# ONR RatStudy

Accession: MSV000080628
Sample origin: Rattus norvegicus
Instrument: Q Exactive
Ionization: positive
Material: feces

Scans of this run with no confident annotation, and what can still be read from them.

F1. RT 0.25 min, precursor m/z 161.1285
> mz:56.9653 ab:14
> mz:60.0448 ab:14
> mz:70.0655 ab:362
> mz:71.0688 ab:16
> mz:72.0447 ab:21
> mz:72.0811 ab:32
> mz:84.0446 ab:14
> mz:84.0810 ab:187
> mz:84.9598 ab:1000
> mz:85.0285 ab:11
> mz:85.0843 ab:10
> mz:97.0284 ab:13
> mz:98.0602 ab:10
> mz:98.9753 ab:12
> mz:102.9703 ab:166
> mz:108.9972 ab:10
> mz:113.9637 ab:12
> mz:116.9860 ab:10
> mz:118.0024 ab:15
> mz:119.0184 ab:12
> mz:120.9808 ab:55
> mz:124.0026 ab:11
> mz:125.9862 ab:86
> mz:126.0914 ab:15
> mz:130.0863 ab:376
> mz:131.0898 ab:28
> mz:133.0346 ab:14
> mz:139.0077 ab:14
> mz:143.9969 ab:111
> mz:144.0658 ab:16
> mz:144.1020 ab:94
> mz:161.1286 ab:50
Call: Ion formula C7H17N2O2+; adduct and structure open. Much of the strong signal is not assigned to this ion.

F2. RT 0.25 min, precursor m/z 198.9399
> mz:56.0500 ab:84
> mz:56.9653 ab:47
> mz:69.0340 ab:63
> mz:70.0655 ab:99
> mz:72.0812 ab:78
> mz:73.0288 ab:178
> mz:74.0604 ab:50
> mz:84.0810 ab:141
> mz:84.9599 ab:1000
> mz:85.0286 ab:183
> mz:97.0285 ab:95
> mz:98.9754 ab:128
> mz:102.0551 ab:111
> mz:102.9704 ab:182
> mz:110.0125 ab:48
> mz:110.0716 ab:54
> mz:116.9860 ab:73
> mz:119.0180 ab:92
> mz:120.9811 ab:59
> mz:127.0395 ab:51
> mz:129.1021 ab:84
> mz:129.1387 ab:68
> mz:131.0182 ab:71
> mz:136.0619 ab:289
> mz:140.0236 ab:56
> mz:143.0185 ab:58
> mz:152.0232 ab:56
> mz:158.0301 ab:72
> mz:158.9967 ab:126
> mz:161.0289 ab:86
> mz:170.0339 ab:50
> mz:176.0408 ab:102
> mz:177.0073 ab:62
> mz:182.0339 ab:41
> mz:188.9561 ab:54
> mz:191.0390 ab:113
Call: No formula scored well. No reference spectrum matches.

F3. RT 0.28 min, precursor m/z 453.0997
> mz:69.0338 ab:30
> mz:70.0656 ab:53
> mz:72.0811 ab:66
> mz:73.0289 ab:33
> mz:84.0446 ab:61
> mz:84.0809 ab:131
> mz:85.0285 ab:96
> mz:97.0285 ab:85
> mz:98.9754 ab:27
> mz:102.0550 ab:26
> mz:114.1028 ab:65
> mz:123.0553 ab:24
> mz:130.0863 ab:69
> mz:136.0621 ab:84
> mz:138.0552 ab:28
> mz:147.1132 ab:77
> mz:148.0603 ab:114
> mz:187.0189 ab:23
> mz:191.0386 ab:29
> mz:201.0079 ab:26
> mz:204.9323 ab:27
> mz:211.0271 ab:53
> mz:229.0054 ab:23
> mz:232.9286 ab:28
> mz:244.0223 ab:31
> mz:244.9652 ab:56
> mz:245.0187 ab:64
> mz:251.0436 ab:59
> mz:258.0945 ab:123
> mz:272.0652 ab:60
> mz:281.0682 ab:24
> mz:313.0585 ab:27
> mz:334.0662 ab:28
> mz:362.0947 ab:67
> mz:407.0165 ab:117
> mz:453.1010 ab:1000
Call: Fragments with one fitting formula: 102.0550 C4H8NO2+, 85.0285 C4H5O2+, 84.0809 C5H10N+, 84.0446 C4H6NO+, 73.0289 C3H5O2+, 72.0811 C4H10N+, 70.0656 C4H8N+. Commonly read as 84.0809 (lysine or pipecolate immonium), 84.0446 (glutamate or glutamine fragment), 70.0656 (proline immonium), though other structures fit. No formula scored well. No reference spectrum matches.

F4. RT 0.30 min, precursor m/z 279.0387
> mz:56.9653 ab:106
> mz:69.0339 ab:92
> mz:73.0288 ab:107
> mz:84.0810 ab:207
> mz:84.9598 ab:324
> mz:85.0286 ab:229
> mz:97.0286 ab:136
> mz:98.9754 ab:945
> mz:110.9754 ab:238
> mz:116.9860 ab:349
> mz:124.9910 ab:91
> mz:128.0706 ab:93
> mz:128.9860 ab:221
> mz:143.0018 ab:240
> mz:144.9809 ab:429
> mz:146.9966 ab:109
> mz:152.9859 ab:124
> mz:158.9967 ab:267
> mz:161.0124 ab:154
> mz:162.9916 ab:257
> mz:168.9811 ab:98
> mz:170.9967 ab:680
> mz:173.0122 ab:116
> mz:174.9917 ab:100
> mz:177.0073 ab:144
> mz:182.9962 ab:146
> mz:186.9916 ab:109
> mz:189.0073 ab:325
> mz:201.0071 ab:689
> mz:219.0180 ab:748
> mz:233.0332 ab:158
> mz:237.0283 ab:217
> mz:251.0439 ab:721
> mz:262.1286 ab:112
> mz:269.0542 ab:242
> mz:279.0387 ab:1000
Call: Reads as calcium adduct ion (CaC8H15O8+). Confidence 0.55.

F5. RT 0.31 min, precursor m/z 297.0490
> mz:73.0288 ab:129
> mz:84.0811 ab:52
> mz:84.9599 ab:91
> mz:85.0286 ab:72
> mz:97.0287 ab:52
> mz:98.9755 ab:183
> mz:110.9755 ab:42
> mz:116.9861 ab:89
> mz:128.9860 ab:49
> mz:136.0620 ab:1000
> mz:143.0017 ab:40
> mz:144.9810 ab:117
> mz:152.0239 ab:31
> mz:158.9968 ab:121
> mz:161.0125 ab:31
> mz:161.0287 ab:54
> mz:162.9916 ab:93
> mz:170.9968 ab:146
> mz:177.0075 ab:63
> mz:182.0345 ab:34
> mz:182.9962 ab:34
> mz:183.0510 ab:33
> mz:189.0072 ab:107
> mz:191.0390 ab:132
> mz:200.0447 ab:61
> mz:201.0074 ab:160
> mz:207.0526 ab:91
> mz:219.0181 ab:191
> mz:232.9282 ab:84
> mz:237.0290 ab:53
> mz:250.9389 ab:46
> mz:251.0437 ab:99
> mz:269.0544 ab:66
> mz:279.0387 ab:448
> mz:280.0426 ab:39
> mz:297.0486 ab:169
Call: Likely metal adduct ion. Confidence 0.58.

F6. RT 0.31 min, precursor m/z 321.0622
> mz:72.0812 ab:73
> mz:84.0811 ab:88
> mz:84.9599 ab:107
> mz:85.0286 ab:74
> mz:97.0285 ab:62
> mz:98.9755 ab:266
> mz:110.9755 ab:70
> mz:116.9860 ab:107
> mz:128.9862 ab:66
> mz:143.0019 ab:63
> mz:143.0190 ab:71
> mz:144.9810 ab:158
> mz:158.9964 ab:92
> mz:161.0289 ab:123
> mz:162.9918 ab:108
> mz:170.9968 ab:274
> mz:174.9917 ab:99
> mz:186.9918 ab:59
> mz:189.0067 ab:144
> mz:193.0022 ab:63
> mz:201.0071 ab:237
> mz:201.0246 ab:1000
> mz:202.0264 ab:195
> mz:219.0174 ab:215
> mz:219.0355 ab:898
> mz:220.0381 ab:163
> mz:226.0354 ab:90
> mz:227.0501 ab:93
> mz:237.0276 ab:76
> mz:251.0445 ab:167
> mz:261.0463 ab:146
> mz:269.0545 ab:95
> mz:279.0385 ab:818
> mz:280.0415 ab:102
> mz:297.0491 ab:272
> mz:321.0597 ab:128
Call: Fragments with one fitting formula: 85.0286 C4H5O2+, 84.0811 C5H10N+, 72.0812 C4H10N+. No formula scored well. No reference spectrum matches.

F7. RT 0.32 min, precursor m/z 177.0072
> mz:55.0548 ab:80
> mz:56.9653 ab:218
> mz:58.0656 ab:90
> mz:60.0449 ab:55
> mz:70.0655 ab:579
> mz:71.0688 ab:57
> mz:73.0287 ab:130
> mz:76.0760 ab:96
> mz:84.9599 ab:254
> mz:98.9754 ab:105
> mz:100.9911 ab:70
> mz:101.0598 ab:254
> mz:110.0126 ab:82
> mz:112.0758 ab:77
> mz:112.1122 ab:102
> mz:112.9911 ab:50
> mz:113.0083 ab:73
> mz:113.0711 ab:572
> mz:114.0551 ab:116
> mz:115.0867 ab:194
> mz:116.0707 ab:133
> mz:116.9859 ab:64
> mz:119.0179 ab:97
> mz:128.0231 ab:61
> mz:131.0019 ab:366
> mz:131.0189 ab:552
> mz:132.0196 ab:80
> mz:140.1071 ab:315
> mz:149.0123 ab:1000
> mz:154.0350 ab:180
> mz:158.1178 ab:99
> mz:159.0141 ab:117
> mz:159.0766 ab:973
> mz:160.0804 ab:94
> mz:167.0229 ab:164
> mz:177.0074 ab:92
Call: Likely metal adduct ion. Confidence 0.65.

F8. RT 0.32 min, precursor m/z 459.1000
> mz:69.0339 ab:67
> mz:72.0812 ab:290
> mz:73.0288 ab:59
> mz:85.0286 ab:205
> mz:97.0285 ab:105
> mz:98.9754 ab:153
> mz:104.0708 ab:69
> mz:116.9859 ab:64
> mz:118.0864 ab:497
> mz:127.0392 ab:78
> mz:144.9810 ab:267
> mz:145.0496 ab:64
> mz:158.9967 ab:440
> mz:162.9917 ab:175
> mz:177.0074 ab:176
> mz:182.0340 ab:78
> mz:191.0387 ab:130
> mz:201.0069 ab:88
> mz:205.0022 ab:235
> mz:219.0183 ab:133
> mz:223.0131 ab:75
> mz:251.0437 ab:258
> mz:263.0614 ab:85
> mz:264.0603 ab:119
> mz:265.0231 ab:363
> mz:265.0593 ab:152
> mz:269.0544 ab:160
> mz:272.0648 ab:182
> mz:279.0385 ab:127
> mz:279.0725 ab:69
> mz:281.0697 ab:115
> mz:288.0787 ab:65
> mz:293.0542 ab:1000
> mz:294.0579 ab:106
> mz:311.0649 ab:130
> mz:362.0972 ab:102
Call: Precursor loses C6H12O6 to 279.0385. Fragments with one fitting formula: 118.0864 C5H12NO2+, 104.0708 C4H10NO2+, 85.0286 C4H5O2+, 73.0288 C3H5O2+, 72.0812 C4H10N+, 69.0339 C4H5O+. No formula scored well. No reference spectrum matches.

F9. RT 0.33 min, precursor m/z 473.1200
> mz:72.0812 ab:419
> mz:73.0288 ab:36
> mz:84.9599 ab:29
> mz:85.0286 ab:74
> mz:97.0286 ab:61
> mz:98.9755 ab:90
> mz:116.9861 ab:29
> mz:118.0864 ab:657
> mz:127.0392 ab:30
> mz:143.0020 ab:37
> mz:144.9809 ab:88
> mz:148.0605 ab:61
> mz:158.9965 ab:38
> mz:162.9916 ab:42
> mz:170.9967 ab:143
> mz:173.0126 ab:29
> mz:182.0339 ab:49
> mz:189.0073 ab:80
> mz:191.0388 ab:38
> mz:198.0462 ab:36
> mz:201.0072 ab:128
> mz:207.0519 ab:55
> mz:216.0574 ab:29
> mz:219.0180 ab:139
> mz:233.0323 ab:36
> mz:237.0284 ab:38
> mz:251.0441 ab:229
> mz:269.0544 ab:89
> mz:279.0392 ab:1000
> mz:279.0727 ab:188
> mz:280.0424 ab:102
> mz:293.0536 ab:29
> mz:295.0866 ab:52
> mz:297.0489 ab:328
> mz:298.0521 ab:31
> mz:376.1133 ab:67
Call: Fragments with one fitting formula: 118.0864 C5H12NO2+, 85.0286 C4H5O2+, 72.0812 C4H10N+. Formula candidates: C14H27N4O10P2+ (score 0.21, explains 100%). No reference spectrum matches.

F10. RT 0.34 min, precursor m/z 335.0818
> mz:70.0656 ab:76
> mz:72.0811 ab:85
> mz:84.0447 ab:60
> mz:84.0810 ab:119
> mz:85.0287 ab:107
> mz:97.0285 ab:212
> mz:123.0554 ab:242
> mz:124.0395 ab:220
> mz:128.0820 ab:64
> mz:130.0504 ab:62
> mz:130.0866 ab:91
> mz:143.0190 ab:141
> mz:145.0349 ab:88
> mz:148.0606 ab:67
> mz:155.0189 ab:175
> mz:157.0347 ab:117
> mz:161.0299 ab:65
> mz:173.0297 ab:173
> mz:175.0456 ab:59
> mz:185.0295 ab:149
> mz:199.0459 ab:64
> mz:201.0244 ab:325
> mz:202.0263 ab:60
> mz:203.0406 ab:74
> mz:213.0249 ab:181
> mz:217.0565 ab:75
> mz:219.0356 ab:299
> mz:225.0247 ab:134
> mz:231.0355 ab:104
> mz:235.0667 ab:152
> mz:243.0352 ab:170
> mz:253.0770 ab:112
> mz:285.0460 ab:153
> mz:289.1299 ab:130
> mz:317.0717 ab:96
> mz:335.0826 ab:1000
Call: Precursor loses H2O to 317.0717, C5H8O4 to 203.0406, C6H10O5 to 173.0297, C6H12O6 to 155.0189. Fragments with one fitting formula: 130.0504 C5H8NO3+, 85.0287 C4H5O2+, 84.0810 C5H10N+, 84.0447 C4H6NO+, 72.0811 C4H10N+, 70.0656 C4H8N+. Commonly read as 84.0810 (lysine or pipecolate immonium), 84.0447 (glutamate or glutamine fragment), 70.0656 (proline immonium), though other structures fit. Formula candidates: C14H15N4O4S+ (score 0.14, explains 90%). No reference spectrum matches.

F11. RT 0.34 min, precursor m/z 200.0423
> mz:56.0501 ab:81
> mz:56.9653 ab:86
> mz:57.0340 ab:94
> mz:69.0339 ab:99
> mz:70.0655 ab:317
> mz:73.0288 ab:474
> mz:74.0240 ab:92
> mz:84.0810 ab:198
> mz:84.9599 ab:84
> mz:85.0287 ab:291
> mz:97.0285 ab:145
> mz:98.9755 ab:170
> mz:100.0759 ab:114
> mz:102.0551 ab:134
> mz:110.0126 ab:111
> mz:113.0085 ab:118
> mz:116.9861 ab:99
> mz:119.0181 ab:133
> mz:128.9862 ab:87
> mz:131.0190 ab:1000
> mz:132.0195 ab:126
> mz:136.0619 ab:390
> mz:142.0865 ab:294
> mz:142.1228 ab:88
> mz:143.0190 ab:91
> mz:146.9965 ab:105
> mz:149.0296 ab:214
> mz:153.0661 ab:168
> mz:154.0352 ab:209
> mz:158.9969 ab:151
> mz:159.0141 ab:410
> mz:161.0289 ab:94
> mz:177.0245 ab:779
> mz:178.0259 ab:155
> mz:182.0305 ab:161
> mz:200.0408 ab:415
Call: Fragments with one fitting formula: 74.0240 C2H4NO2+, 57.0340 C3H5O+. No formula scored well. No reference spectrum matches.

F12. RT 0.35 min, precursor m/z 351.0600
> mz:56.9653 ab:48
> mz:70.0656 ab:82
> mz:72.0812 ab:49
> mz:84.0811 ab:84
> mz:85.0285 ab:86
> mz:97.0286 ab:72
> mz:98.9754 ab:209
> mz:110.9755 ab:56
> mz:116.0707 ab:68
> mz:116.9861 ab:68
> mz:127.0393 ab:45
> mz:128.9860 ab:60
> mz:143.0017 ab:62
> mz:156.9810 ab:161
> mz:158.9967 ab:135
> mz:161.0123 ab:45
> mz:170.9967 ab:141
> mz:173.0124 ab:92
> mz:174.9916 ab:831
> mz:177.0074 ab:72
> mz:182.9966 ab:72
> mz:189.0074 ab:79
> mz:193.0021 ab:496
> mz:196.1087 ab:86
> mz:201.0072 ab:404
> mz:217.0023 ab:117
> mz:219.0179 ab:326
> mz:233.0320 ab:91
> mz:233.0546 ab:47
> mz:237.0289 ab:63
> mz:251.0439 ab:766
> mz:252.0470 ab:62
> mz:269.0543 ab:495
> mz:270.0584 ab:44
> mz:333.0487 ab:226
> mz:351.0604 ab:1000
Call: Likely metal adduct ion. Confidence 0.55.

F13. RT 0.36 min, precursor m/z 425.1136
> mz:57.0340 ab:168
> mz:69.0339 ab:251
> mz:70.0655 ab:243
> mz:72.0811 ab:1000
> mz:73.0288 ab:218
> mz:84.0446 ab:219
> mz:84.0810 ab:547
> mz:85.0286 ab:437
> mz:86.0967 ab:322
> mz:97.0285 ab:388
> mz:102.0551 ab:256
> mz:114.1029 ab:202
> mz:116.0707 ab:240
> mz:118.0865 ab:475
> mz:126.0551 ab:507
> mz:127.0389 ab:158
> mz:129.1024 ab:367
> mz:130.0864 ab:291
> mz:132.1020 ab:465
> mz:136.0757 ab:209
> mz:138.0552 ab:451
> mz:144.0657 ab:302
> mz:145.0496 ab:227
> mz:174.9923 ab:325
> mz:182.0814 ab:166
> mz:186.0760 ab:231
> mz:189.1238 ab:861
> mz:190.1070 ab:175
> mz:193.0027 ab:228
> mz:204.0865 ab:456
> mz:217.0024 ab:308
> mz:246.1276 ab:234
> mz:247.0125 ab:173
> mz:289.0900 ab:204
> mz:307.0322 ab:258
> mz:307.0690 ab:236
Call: Fragments with one fitting formula: 144.0657 C6H10NO3+, 118.0865 C5H12NO2+, 116.0707 C5H10NO2+, 102.0551 C4H8NO2+, 86.0967 C5H12N+, 85.0286 C4H5O2+, 84.0810 C5H10N+, 84.0446 C4H6NO+, 73.0288 C3H5O2+, 72.0811 C4H10N+, 70.0655 C4H8N+, 57.0340 C3H5O+. Commonly read as 86.0967 (leucine or isoleucine immonium), 84.0810 (lysine or pipecolate immonium), 84.0446 (glutamate or glutamine fragment), though other structures fit. Formula candidates: C17H21N4O7S+ (score 0.12, explains 100%). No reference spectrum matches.

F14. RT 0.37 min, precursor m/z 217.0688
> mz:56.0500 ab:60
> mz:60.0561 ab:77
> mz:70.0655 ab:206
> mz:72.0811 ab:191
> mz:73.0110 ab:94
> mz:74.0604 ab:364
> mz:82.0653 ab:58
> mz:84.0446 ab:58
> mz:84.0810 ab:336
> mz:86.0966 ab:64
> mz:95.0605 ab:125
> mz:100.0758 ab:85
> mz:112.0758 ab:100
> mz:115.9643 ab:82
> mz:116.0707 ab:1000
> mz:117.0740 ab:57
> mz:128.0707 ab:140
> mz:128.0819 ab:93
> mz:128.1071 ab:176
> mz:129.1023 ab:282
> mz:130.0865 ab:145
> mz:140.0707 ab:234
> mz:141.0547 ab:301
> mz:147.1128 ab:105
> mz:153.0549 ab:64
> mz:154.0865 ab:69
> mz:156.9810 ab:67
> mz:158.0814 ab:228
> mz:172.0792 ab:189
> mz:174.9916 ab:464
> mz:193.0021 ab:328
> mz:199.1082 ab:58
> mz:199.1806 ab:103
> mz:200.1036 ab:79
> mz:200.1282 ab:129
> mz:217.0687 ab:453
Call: Fragments with one fitting formula: 95.0605 C5H7N2+, 84.0446 C4H6NO+, 82.0653 C5H8N+, 74.0604 C3H8NO+, 70.0655 C4H8N+, 56.0500 C3H6N+. Commonly read as 70.0655 (proline immonium), though other structures fit. No formula scored well. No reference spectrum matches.

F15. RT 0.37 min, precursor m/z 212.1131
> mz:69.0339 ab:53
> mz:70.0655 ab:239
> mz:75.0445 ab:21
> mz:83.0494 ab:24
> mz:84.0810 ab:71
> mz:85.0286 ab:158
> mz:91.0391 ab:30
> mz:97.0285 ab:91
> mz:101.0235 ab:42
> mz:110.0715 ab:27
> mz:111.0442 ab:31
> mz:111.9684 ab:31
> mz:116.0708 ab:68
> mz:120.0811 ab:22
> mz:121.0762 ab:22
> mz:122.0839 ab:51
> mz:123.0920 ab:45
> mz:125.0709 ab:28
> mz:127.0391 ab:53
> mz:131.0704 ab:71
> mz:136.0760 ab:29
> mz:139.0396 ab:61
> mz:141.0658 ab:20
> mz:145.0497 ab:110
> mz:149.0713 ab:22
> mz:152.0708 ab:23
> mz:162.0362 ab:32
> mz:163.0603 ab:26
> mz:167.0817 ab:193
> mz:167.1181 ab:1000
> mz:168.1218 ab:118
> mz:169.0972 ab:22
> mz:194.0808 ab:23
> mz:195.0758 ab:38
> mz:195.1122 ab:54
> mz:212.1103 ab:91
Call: Best ion formula, uncertain: C7H18NO6+. The call may need more than this one scan.

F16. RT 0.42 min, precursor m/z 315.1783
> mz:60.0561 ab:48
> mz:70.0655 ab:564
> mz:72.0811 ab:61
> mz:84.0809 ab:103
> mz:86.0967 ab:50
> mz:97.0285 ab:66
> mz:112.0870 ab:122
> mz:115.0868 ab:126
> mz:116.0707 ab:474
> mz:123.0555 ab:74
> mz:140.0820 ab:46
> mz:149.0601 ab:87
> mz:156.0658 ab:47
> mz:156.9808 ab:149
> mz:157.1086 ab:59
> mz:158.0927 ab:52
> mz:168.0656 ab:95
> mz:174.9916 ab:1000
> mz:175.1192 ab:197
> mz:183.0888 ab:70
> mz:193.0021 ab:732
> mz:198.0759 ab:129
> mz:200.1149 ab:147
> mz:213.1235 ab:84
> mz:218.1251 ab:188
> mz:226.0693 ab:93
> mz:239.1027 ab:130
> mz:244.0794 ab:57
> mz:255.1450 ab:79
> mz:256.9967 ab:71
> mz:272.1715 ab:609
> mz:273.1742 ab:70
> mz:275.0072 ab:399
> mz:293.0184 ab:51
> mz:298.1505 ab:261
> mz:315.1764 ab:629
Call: C12H23N6O4+; most likely C12H22N6O4 as [M+H]+. No structure assigned. A better scan would help confirm this. Confidence 0.91.
Peak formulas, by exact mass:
70.0655: C4H8N+
72.0811: C4H10N+
84.0809: C5H10N+
86.0967: C5H12N+
97.0285: C5H5O2+
112.0870: C5H10N3+
115.0868: C5H11N2O+
116.0707: C5H10NO2+
123.0555: C6H7N2O+
140.0820: C6H10N3O+
156.0658: C7H10NO3+
157.1086: C6H13N4O+
158.0927: C6H12N3O2+
168.0656: C8H10NO3+
175.1192: C6H15N4O2+
198.0759: C9H12NO4+
200.1149: C7H14N5O2+
213.1235: C10H17N2O3+
218.1251: C7H16N5O3+
255.1450: C11H19N4O3+
272.1715: C11H22N5O3+
298.1505: C12H20N5O4+
315.1764: precursor
